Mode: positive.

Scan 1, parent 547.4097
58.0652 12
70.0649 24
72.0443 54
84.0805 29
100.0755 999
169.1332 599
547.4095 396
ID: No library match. Formula candidates: C32H55N2O5+ (score 0.82, explains 100%). Assuming C32H55N2O5+: fragments: 169.1332 C9H17N2O+, 100.0755 C5H10NO+, 72.0443 C3H6NO+. Elutes at 4.6 min.

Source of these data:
Sample origin: Mus musculus
Mass spectrometer: Q Exactive
Study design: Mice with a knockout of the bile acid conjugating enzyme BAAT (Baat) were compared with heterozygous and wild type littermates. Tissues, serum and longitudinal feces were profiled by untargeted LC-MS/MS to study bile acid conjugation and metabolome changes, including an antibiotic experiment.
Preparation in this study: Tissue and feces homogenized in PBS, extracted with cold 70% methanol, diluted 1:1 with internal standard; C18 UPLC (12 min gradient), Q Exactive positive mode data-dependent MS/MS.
Material: feces
Extract: 70% methanol
Genotype: Baat knockout
Dataset: BAAT knockout mouse metabolome
